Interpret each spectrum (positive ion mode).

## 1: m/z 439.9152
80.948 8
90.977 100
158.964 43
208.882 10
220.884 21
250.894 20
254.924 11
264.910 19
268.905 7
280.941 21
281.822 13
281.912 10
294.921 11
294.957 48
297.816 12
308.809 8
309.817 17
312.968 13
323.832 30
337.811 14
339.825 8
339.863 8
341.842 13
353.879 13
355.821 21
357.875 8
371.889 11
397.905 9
Likely inorganic or metal-containing ion. RT 4454 s.

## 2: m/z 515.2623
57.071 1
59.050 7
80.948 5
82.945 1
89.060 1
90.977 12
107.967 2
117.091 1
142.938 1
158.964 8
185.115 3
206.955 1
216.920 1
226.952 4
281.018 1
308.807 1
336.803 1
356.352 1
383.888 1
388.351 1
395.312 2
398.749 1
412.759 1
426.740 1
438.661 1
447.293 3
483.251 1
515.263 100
Low-mass fragments fit 117.091 C6H13O2+, 89.060 C4H9O2+. RT 4454 s.

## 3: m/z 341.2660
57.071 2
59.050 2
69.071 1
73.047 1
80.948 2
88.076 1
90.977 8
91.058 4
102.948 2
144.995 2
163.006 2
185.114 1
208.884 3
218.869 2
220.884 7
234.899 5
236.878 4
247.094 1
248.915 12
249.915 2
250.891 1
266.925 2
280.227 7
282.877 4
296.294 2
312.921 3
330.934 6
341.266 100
Low-mass fragments fit 88.076 C4H10NO+, 69.071 C5H9+, 59.050 C3H7O+, 57.071 C4H9+. RT 4455 s.

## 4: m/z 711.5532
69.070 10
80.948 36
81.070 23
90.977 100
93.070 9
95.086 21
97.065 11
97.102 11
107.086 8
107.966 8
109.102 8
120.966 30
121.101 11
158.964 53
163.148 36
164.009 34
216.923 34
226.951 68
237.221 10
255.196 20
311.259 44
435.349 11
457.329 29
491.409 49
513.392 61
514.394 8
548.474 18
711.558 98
Ion formula probably C43H76NaO6+. RT 4459 s.

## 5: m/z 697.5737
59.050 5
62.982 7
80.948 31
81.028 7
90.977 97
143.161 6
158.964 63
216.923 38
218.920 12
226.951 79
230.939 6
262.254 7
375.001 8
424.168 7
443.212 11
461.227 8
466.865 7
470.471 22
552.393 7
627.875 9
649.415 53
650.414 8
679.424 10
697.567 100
Likely inorganic or metal-containing ion. RT 4459 s.

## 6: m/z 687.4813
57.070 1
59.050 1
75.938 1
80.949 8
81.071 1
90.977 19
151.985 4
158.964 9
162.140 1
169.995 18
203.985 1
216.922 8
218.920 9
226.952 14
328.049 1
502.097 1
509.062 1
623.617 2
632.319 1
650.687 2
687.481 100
Low-mass fragments fit 81.071 C6H9+, 57.070 C4H9+. RT 4461 s.

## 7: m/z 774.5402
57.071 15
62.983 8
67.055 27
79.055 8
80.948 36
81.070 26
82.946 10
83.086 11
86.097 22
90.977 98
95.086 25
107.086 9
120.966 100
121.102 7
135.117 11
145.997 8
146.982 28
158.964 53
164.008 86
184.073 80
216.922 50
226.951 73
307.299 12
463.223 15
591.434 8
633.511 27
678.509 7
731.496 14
Ion formula probably C43H78NNaO7P+. RT 4461 s.

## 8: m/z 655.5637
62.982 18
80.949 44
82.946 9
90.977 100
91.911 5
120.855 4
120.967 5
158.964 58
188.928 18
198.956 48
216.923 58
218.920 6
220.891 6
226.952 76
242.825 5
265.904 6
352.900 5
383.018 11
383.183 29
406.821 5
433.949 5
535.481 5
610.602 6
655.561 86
Likely inorganic or metal-containing ion. RT 4463 s.

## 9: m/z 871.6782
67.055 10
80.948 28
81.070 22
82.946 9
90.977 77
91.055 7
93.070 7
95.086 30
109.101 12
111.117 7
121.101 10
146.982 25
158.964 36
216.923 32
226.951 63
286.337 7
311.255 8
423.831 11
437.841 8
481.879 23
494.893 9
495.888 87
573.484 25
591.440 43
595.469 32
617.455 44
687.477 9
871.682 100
Ion formula probably C55H92NaO6+. This spectrum alone may not be enough to confirm it. Some main peaks are unassigned, so the spectrum may be mixed. RT 4466 s.

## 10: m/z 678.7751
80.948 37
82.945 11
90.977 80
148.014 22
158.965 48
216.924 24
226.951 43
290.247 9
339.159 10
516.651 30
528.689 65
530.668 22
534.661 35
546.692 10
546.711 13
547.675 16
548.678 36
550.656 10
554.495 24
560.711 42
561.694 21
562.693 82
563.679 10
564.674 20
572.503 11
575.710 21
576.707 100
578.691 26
Likely inorganic or metal-containing ion. RT 4468 s.

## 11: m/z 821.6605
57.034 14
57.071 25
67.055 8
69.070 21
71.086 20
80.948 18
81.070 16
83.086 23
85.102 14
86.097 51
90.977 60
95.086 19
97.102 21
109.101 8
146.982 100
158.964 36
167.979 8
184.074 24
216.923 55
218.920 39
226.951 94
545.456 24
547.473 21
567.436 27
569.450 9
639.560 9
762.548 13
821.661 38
Low-mass fragments fit 97.102 C7H13+, 86.097 C5H12N+, 83.086 C6H11+, 71.086 C5H11+, 69.070 C5H9+. RT 4470 s.

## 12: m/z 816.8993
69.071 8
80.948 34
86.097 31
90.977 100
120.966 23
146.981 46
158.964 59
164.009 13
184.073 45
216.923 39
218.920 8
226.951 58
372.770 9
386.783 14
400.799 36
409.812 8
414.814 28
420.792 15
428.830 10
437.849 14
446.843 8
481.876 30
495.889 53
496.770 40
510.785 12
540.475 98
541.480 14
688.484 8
Low-mass fragments fit 86.097 C5H12N+, 69.071 C5H9+. RT 4473 s.

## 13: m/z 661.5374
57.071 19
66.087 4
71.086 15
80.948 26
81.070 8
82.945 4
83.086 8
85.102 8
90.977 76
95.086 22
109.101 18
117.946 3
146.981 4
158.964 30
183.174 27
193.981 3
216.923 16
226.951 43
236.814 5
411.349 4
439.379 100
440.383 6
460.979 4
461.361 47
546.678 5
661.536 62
Ion C39H74NaO6+, likely [M+Na]+ of C39H74O6; structure open. Class: Glycerolipids. RT 4475 s.

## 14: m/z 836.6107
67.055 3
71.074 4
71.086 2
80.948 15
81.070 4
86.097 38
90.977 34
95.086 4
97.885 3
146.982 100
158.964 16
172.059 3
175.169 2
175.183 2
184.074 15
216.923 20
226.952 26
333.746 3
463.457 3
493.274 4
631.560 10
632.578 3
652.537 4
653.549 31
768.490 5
Main product ions: 146.982 C2H5NaO4P+, 95.086 C7H11+, 86.097 C5H12N+, 81.070 C6H9+. Ion C46H88NNaO8P+, likely [M+Na]+ of C46H88NO8P; structure open. Class: Glycerophospholipids. RT 4481 s.

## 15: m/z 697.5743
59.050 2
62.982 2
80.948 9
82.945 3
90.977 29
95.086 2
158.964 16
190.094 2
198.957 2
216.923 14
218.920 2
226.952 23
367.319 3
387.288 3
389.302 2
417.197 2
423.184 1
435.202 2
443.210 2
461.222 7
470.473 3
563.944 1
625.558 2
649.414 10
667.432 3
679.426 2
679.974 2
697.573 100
Likely inorganic or metal-containing ion. RT 4482 s.

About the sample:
Sample origin: Vulcanidas insolatus
Mass spectrometer: Q Exactive
Preparation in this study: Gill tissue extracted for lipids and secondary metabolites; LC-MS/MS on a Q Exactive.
Material: gill tissue
Dataset: Bathymodiolus comp
MassIVE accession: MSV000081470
